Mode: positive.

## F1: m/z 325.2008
95.0859 | 0.65 = C7H11+
107.0861 | 0.73 = C8H11+
121.1015 | 0.55 = C9H13+
142.9388 | 0.96
145.1013 | 0.69 = C11H13+
149.0959 | 0.56 = C10H13O+
173.0959 | 0.58
252.0944 | 0.98
269.1386 | 1.00 = C14H21O5+ loss of C4H8
307.1722 | 0.80
Best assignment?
Tentative composition C18H29O5+. Elutes at 10.0 min.
Chance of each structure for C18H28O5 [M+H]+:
- 15% Hymeglusin, CC(=CC(=O)O)C=C(C)CC(C)CCCCC1OC(=O)C1CO
- 85% other

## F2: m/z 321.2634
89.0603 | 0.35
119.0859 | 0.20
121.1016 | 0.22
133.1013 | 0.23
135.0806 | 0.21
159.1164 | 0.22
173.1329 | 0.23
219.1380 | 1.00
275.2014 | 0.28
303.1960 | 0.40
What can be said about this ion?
Composition C17H37O5+; not identified further. A better scan would help confirm this. Elutes at 10.0 min.

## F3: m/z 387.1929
83.0496 | 0.26 = C5H7O+
105.0703 | 0.23 = C8H9+
119.0859 | 0.25 = C9H11+
145.1014 | 0.20 = C11H13+
175.0157 | 0.69 = C8H8KO2+
323.2011 | 0.31
331.1309 | 1.00 = C17H24KO4+ loss of C4H8
341.2115 | 0.38
351.1957 | 0.19
369.2059 | 0.35
What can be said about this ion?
Tentative composition C21H32KO4+. Elutes at 9.6 min.

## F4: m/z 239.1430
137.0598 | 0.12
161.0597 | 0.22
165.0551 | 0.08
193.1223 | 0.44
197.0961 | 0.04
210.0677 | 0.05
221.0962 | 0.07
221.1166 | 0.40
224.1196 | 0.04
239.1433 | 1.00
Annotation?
Tentative composition C17H19O+. A better scan would help confirm this. Elutes at 9.9 min.

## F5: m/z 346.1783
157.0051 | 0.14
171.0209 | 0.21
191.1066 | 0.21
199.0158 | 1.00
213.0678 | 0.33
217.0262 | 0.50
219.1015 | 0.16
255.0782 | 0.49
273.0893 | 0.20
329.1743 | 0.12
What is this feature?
Likely metal adduct ion. Elutes at 10.0 min.

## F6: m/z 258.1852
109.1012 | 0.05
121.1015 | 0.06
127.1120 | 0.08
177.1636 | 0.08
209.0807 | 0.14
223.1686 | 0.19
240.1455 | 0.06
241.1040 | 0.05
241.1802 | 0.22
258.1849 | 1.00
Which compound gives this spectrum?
Small ions: 127.1120 C8H15O+, 121.1015 C9H13+, 109.1012 C8H13+. Elutes at 9.9 min.

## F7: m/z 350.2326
109.1016 | 0.81 = C8H13+
119.0861 | 0.19 = C9H11+
133.1014 | 0.51 = C10H13+
135.1169 | 0.21 = C10H15+
179.1066 | 0.63 = C11H15O2+
269.1898 | 0.26
287.2003 | 1.00
297.1842 | 0.21
315.1953 | 0.96
333.2062 | 0.61 = C20H29O4+ loss of NH3
Which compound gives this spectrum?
Likely formula C20H28O4 ([M+NH4]+, ion C20H32NO4+). Elutes at 9.9 min.

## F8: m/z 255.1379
81.0705 | 0.05 = C6H9+
105.0340 | 0.10 = C7H5O+
167.0856 | 0.05 = C13H11+ loss of C4H8O2
195.1170 | 0.05 = C15H15+ loss of C2H4O2
209.1330 | 0.13 = C16H17+ loss of CH2O2
213.1272 | 0.04 = C15H17O+ loss of C2H2O
227.1442 | 0.05 = C16H19O+ loss of CO
237.1285 | 0.14 = C17H17O+ loss of H2O
238.1517 | 0.15
255.1383 | 1.00 = C17H19O2+ (precursor)
What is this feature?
Composition C17H19O2+; not identified further. Elutes at 9.9 min.

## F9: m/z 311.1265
81.0705 | 0.18 = C6H9+
105.0339 | 1.00 = C7H5O+
121.1014 | 0.18 = C9H13+
133.1014 | 0.21 = C10H13+
142.9386 | 0.42
161.0964 | 0.26 = C11H13O+
209.1172 | 0.23
251.1444 | 0.19
293.1555 | 0.18
311.1271 | 0.66 = C19H19O4+ (precursor)
Which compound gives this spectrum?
Tentative composition C19H19O4+. This spectrum alone may not be enough to confirm it. Elutes at 9.9 min.

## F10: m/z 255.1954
81.0704 | 0.52 = C6H9+
95.0861 | 0.72 = C7H11+
107.0860 | 0.50 = C8H11+
109.1012 | 0.68 = C8H13+
121.1016 | 0.85 = C9H13+
209.1331 | 0.73
213.1269 | 0.84
236.9907 | 1.00
237.1302 | 0.68
237.1850 | 0.80 = C15H25O2+ loss of H2O
Which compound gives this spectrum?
Likely formula C15H26O3 ([M+H]+, ion C15H27O3+). Elutes at 9.7 min.

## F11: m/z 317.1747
107.0858 | 0.22 = C8H11+
157.1011 | 0.25
171.1169 | 0.29 = C13H15+
197.1320 | 0.22
253.1590 | 0.23 = C18H21O+ loss of CH2O2 + H2O
257.1537 | 0.33 = C17H21O2+ loss of C2H4O2
271.1696 | 0.52 = C18H23O2+ loss of CH2O2
299.1640 | 0.56
299.2003 | 0.29
317.1747 | 1.00 = C19H25O4+ (precursor)
Annotation?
Likely formula C19H24O4 ([M+H]+, ion C19H25O4+). Elutes at 9.5 min.

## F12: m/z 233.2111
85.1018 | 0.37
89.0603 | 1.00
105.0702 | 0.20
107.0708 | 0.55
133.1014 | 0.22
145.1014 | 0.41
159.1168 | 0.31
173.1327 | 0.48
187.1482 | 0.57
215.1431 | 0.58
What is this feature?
[M+H]+ of C13H28O3; a weak lead is 2-(2-nonoxyethoxy)ethanol, CCCCCCCCCOCCOCCO or something close to it. Elutes at 10.0 min.

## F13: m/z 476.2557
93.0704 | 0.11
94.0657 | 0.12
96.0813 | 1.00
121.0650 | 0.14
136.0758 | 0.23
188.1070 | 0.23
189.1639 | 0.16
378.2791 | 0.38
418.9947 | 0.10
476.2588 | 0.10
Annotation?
Precursor loses H3PO4 to 378.2791. Small ions: 136.0758 C8H10NO+, 121.0650 C8H9O+, 96.0813 C6H10N+, 94.0657 C6H8N+, 93.0704 C7H9+. Commonly read as 136.0758 (tyrosine immonium), though other structures fit. Ranked ion formulas (unconfirmed): C26H39NO5P+ (88% of fragment height). Elutes at 9.5 min.

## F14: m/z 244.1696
81.0706 | 0.02 = C6H9+
85.1017 | 0.03 = C6H13+
95.0861 | 0.06 = C7H11+
109.1015 | 0.06 = C8H13+
187.0992 | 0.05 = C12H13NO+•
214.1226 | 0.04 = C14H16NO+ loss of C2H6
226.2164 | 0.05
227.2005 | 0.22
229.1462 | 0.04 = C15H19NO+•
244.1696 | 1.00 = C16H22NO+ (precursor)
Which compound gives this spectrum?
Composition C16H22NO+; not identified further. Elutes at 9.8 min.

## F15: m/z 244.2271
81.0705 | 0.11 = C6H9+
85.1018 | 0.16 = C6H13+
95.0861 | 0.38 = C7H11+
109.1015 | 0.22 = C8H13+
187.0992 | 0.30
214.1228 | 0.26
226.2167 | 0.26 = C14H28NO+ loss of H2O
227.2006 | 1.00 = C14H27O2+ loss of NH3
229.1460 | 0.26
244.2258 | 0.79 = C14H30NO2+ (precursor)
Identity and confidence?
[M+H]+ of C14H29NO2; a weak lead is N-(3-hydroxypropyl)undecanamide, CCCCCCCCCCC(=O)NCCCO or something close to it. Class: Organonitrogen compounds. Elutes at 9.8 min.
Chance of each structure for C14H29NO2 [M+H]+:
- 30% N-lauroylethanolamine, CCCCCCCCCCCC(=O)NCCO
- 11% N-(3-hydroxypropyl)undecanamide, CCCCCCCCCCC(=O)NCCCO
- 5% 2-aminoethyl dodecanoate, CCCCCCCCCCCC(=O)OCCN
- 54% other

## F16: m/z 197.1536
83.0498 | 0.09 = C5H7O+
95.0863 | 0.14 = C7H11+
123.0808 | 0.08 = C8H11O+ loss of C4H10O
133.1015 | 0.08 = C10H13+ loss of C2H8O2
135.1172 | 0.07 = C10H15+ loss of C2H6O2
141.0547 | 0.13
141.0911 | 1.00 = C8H13O2+ loss of C4H8
153.1390 | 0.10
179.1066 | 0.25
197.1539 | 0.89 = C12H21O2+ (precursor)
What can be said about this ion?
Likely formula C12H20O2 ([M+H]+, ion C12H21O2+). Elutes at 9.9 min.

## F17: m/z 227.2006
90.9773 | 0.87
95.0860 | 0.98 = C7H11+
107.0861 | 0.70 = C8H11+
109.1016 | 0.91 = C8H13+
121.1015 | 0.89 = C9H13+
123.1171 | 0.86 = C9H15+
135.1171 | 0.62
151.1479 | 0.93 = C11H19+ loss of C3H8O2
191.1796 | 0.98 = C14H23+ loss of 2 H2O
209.0968 | 1.00
What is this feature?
Composition C14H27O2+; not identified further. Elutes at 9.8 min.

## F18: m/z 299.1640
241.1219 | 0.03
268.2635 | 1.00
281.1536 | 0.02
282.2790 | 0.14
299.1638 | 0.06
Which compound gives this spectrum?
Composition C19H23O3+; not identified further. Some main peaks are unassigned, so the spectrum may be mixed. Elutes at 9.6 min.

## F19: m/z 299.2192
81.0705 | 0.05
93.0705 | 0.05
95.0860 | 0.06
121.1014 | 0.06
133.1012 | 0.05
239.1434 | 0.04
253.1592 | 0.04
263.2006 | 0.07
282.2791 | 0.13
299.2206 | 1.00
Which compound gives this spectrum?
Composition C15H32NaO4+; not identified further. Another ion of the same compound would help confirm this. Elutes at 10.0 min.

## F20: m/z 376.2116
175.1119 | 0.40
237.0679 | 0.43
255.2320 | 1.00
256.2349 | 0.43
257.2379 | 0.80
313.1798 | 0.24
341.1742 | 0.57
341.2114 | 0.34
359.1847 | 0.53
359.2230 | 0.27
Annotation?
Composition C21H30NO5+; not identified further. Elutes at 9.9 min.

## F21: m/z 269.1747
93.0704 | 0.33 = C7H9+
95.0861 | 0.23 = C7H11+
107.0859 | 0.24 = C8H11+
109.1016 | 0.32 = C8H13+
121.1015 | 0.22 = C9H13+
149.1326 | 0.24 = C11H17+
153.0911 | 0.27 = C9H13O2+
195.1379 | 1.00 = C12H19O2+ loss of C3H6O2
223.1696 | 0.27 = C14H23O2+ loss of CH2O2
251.2000 | 0.28
What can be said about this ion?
Composition C15H25O4+; not identified further. A better scan would help confirm this. Elutes at 9.8 min.

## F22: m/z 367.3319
107.0861 | 0.15 = C8H11+
109.1016 | 0.15 = C8H13+
119.0860 | 0.16 = C9H11+
121.1014 | 0.15 = C9H13+
159.1170 | 0.15 = C12H15+
183.1857 | 0.54 = C11H23N2+
332.1943 | 0.16
349.3217 | 0.48 = C22H41N2O+ loss of H2O
350.2041 | 0.19
367.3324 | 1.00 = C22H43N2O2+ (precursor)
Identity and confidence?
Tentative composition C22H43N2O2+. Elutes at 9.5 min.

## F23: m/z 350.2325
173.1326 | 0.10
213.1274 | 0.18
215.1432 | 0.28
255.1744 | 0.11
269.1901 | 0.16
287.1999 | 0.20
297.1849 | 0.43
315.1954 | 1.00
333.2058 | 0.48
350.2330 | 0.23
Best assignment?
Likely formula C20H28O4 ([M+NH4]+, ion C20H32NO4+). Elutes at 9.5 min.

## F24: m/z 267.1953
95.0861 | 0.40 = C7H11+
98.9845 | 0.28
105.0337 | 0.46 = C7H5O+
109.1015 | 0.29 = C8H13+
149.0600 | 1.00
179.1432 | 0.66 = C12H19O+ loss of C4H8O2
221.1341 | 0.31
249.1286 | 0.37
249.1854 | 0.34 = C16H25O2+ loss of H2O
267.1971 | 0.26 = C16H27O3+ (precursor)
What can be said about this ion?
Likely formula C16H26O3 ([M+H]+, ion C16H27O3+). Elutes at 10.0 min.

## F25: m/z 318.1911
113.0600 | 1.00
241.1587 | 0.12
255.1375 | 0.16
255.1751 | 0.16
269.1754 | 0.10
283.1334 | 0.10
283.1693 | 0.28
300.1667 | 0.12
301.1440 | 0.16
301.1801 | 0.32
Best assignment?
Tentative composition C15H28NO6+. This spectrum alone may not be enough to confirm it. Elutes at 9.4 min.

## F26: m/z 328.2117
133.1015 | 0.07 = C10H13+
135.1169 | 0.08 = C10H15+
149.0962 | 0.23 = C10H13O+
181.1224 | 0.31 = C11H17O2+
191.1069 | 0.17
265.1803 | 0.32 = C16H25O3+ loss of CH5NO2
275.1649 | 0.06 = C17H23O3+ loss of 2 H2O + NH3
283.1903 | 1.00
296.1985 | 0.07
311.1866 | 0.50 = C17H27O5+ loss of NH3
What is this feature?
Likely formula C17H26O5 ([M+NH4]+, ion C17H30NO5+). Elutes at 10.0 min.

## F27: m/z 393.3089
95.0860 | 0.18 = C7H11+
105.0705 | 0.17 = C8H9+
107.0861 | 0.22 = C8H11+
126.0529 | 0.38 = C4H9NNaO2+
133.1017 | 0.21 = C10H13+
145.1016 | 0.18 = C11H13+
268.2642 | 0.19 = C17H34NO+
290.2465 | 0.42 = C17H33NNaO+
335.3035 | 0.52 = C19H40N2NaO+ loss of C2H2O2
393.3085 | 1.00 = C21H42N2NaO3+ (precursor)
Best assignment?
[M+Na]+ of C21H42N2O3; a weak lead is Myristamidopropyl betaine, CCCCCCCCCCCCCC(=O)NCCC[N+](C)(C)CC(=O)[O-] or something close to it. Elutes at 9.6 min.
Chance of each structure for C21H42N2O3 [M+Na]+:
- 61% Myristamidopropyl betaine, CCCCCCCCCCCCCC(=O)NCCC[N+](C)(C)CC(=O)[O-]
- 39% other

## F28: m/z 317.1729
149.0600 | 0.23 = C9H9O2+
150.0630 | 0.20
169.1036 | 0.21
170.1082 | 0.20
216.1130 | 0.20 = C12H17NaO2+•
261.1097 | 0.43 = C13H18NaO4+ loss of C4H8
271.1696 | 0.21
299.1643 | 0.23
299.2006 | 0.32
317.1735 | 1.00 = C17H26NaO4+ (precursor)
What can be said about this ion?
Tentative composition C17H26NaO4+. Another ion of the same compound would help confirm this. Elutes at 9.9 min.

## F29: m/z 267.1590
95.0497 | 0.02
95.0860 | 0.02
105.0339 | 0.29 = C7H5O+
105.0703 | 0.02
121.1015 | 0.04 = C9H13+
149.0598 | 1.00 = C9H9O2+
179.1429 | 0.03
211.0751 | 0.04
221.1897 | 0.05
249.1838 | 0.02
What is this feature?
[M+H]+ of C15H22O4; best candidate, uncertain: 2-(2-butoxyethoxy)ethyl benzoate, CCCCOCCOCCOC(=O)c1ccccc1. Elutes at 10.0 min.
Chance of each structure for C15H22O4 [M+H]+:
- 68% 2-(2-butoxyethoxy)ethyl benzoate, CCCCOCCOCCOC(=O)c1ccccc1
- 32% other

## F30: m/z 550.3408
81.0707 | 0.30 = C6H9+
89.0603 | 0.25
95.0862 | 0.29 = C7H11+
107.0861 | 0.24 = C8H11+
135.1165 | 0.24 = C10H15+
137.1324 | 0.41 = C10H17+
155.1432 | 0.38 = C10H19O+
295.2274 | 0.22 = C18H31O3+
417.3368 | 0.35
435.3477 | 1.00
What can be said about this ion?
Likely formula C27H48O8S ([M+NH4]+, ion C27H52NO8S+). Elutes at 9.6 min.

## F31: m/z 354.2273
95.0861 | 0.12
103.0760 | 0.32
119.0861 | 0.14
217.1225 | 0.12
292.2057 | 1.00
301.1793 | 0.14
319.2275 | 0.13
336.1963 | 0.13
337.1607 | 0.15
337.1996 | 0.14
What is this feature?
Tentative composition C19H32NO5+. A better scan would help confirm this. Elutes at 9.8 min.

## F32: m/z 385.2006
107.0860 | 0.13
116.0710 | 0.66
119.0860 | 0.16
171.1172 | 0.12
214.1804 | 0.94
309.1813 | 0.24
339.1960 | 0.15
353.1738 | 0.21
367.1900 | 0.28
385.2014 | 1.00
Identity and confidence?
Tentative composition C23H29O5+. Elutes at 9.5 min.

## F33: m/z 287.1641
133.1013 | 0.30 = C10H13+
157.1011 | 0.30
165.1276 | 0.27 = C11H17O+
171.1165 | 0.34 = C13H15+
227.1430 | 0.38 = C16H19O+ loss of C2H4O2
241.1586 | 0.31 = C17H21O+ loss of CH2O2
255.1743 | 0.69
257.1897 | 0.43
269.1542 | 0.35 = C18H21O2+ loss of H2O
287.1653 | 1.00 = C18H23O3+ (precursor)
Best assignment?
Composition C18H23O3+; not identified further. Elutes at 9.8 min.

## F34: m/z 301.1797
119.0859 | 0.22 = C9H11+
157.1017 | 0.22
199.1111 | 0.22
227.1427 | 0.20
240.2329 | 0.22
241.1594 | 0.25 = C17H21O+ loss of C2H4O2
242.2197 | 0.53
255.1744 | 0.40 = C18H23O+ loss of CH2O2
283.1695 | 0.46 = C19H23O2+ loss of H2O
301.1801 | 1.00 = C19H25O3+ (precursor)
Annotation?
Composition C19H25O3+; not identified further. Elutes at 9.8 min.

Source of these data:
Source given for the study: environmental samples
Instrument: Q Exactive
Preparation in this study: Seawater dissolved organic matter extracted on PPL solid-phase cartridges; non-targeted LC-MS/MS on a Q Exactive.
Extract: PPL solid-phase extraction
Material: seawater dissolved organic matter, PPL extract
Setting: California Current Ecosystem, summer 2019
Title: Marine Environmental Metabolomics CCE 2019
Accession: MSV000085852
